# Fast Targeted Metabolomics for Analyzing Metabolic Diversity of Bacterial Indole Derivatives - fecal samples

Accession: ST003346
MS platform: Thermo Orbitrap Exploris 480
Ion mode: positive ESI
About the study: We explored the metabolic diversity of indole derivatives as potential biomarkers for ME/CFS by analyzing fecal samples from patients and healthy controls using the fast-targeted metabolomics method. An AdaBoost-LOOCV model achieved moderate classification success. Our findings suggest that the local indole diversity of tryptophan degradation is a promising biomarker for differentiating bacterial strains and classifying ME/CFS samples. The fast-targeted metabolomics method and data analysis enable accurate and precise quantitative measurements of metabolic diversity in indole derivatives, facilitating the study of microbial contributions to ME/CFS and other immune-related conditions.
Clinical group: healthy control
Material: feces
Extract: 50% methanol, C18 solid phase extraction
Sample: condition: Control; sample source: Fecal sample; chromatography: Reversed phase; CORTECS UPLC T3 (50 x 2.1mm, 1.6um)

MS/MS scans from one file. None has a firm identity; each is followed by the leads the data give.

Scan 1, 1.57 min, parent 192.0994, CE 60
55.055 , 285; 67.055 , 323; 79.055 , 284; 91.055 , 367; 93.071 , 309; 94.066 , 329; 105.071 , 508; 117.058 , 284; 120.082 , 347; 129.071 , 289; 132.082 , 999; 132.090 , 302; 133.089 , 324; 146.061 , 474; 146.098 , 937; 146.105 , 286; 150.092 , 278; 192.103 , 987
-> Low-mass fragments fit 94.066 C6H8N+, 93.071 C7H9+, 79.055 C6H7+, 67.055 C5H7+, 55.055 C4H7+.

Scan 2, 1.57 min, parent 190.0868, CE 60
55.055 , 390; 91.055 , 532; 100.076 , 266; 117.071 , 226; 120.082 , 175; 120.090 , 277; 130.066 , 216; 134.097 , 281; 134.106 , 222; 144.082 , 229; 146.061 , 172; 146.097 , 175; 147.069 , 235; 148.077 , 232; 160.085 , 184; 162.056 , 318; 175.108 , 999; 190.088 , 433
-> The ion is C11H12NO2+.
Peak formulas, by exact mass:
190.088 C11H12NO2+ (precursor)
162.056 C9H8NO2+ (C2H4 lost)
148.077 C9H10NO+ (C2H2O lost)
147.069 C9H9NO+•
146.097 C10H12N+ (CO2 lost)
146.061 C9H8NO+ (C2H4O lost)
144.082 C10H10N+ (CH2O2 lost)
134.097 C9H12N+ (C2O2 lost)
130.066 C9H8N+ (C2H4O2 lost)
120.082 C8H10N+ (C3H2O2 lost)
117.071 C9H9+ (C2H3NO2 lost)
91.055 C7H7+ (C4H5NO2 lost)
55.055 C4H7+ (C7H5NO2 lost)

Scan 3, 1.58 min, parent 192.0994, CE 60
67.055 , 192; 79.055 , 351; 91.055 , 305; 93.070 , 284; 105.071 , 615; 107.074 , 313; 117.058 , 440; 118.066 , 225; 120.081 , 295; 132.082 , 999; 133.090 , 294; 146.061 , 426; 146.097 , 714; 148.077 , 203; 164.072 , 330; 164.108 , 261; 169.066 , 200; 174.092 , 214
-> Low-mass fragments fit 120.081 C8H10N+, 93.070 C7H9+, 79.055 C6H7+, 67.055 C5H7+.
